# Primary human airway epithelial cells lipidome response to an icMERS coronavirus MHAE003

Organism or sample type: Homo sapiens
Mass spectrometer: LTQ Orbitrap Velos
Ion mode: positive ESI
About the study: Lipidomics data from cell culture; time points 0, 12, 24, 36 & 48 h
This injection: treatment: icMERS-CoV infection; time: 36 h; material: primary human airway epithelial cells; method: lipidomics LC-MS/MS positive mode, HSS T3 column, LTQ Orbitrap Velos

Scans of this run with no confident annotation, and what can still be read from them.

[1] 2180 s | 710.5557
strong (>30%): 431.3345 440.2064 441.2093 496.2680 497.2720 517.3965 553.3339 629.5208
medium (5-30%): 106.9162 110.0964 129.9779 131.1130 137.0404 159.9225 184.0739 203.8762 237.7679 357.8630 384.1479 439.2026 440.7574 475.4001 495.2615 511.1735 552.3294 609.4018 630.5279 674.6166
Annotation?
Assigned ions: 630.5279 C36H72NO7+, 475.4001 C27H55O6+, 431.3345 C24H47O6+. Tentative composition C41H76NO8+. Much of the strong signal is not assigned to this ion.

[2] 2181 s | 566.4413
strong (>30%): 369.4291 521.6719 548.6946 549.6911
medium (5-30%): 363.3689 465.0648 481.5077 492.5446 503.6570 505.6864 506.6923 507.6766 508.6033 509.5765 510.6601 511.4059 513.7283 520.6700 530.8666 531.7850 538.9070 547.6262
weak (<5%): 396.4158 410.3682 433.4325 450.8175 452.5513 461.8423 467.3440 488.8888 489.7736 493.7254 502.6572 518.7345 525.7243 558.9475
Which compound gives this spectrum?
Tentative composition C33H60NO6+. This scan alone may not settle the call. Much of the strong signal is not assigned to this ion.

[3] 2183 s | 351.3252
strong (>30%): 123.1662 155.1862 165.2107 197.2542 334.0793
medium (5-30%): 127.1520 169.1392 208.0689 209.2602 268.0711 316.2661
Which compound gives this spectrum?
Composition C23H43O2+; not identified further. This scan alone may not settle the call. Much of the strong signal is not assigned to this ion.

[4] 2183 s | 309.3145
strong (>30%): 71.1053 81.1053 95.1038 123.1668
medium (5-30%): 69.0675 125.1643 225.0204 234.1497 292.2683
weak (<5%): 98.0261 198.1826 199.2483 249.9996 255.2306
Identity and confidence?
Composition C21H41O+; not identified further. This scan alone may not settle the call. Much of the strong signal is not assigned to this ion.

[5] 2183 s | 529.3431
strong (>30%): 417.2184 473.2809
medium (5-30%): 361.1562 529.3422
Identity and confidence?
Neutral losses: C4H8 to 473.2809. Main product ions: 473.2809 C28H42O4P+, 417.2184 C24H34O4P+. Tentative composition C32H50O4P+.

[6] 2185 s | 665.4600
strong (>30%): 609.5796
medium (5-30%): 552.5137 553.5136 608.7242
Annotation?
Tentative composition C42H64O4P+. What was isolated is the M+2 isotope of that ion.

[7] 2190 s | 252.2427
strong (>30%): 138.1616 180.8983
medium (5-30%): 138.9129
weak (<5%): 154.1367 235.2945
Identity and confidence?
Composition C15H30N3+; not identified further. This scan alone may not settle the call. Much of the strong signal is not assigned to this ion.

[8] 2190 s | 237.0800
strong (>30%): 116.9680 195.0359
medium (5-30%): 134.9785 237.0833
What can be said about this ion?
Likely calcium adduct ion: CaC8H21O3S+.

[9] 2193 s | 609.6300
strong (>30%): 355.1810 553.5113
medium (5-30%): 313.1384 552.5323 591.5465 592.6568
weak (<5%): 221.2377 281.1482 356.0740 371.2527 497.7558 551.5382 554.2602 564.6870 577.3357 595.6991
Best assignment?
Reads as siloxane background ion. This scan alone may not settle the call.

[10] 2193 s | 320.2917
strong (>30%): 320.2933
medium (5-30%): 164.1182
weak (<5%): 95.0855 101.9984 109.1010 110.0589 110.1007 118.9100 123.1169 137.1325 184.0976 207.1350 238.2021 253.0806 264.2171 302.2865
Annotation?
Assigned ions: 302.2865 C21H36N+, 137.1325 C10H17+, 123.1169 C9H15+, 110.0589 C6H8NO+, 109.1010 C8H13+, 95.0855 C7H11+. Tentative composition C21H38NO+.

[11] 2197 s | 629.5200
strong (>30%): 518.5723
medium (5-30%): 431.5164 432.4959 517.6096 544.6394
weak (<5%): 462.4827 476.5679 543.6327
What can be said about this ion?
Reads as inorganic or metal-containing ion.

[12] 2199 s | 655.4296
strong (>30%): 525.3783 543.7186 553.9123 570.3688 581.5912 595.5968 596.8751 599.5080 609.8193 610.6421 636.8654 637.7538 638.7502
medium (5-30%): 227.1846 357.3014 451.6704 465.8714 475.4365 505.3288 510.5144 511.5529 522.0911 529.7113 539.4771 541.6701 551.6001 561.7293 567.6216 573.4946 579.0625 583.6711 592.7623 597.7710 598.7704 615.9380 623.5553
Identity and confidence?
Tentative composition C38H59N2O7+. This ion alone may not settle the call.

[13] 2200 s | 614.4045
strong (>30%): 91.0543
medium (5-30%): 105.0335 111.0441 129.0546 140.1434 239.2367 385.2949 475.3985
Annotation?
Peaks explained: 129.0546 C6H9O3+, 105.0335 C7H5O+, 91.0543 C7H7+. C36H56NO7+; most likely C36H52O7 as [M+NH4]+. No structure assigned.
Chance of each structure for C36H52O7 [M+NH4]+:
CCCCCCCCCCCCCCCC(=O)OCC(O)C1OC(c2ccccc2)OC2COC(c3ccccc3)OC21 (0.18)
CC(C)CCCCCCCCCCCCC(=O)OCC(O)C1OC(c2ccccc2)OC2COC(c3ccccc3)OC21 (0.10)
none of these (0.72)

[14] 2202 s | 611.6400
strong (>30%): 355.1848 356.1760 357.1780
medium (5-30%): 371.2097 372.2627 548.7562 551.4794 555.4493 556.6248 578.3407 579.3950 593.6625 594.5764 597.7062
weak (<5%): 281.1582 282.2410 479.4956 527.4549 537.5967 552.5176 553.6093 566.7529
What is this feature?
Reads as siloxane background ion. This scan alone may not settle the call.

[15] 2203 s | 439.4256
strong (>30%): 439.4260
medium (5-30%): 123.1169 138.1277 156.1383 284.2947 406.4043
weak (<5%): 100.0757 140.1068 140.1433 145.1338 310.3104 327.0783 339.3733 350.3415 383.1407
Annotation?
Tentatively CCCCCCCCCCCCCCCCCC(=O)NC1CC(C)(C)N(O)C(C)(C)C1 or a related isomer (C27H54N2O2, [M+H]+).
Chance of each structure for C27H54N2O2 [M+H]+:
CCCCCCCCCCCCCCCCCC(=O)NC1CC(C)(C)N(O)C(C)(C)C1 (0.63)
none of these (0.37)

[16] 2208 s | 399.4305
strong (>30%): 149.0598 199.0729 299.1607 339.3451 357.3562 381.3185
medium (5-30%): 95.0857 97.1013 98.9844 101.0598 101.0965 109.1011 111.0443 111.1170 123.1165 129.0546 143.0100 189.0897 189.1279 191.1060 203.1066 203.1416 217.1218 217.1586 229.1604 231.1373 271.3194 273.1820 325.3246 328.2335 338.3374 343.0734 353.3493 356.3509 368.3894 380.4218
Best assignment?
Neutral losses: CH5N to 368.3894. Fragments with one fitting formula: 123.1165 C9H15+, 111.1170 C8H15+, 109.1011 C8H13+, 97.1013 C7H13+, 95.0857 C7H11+.
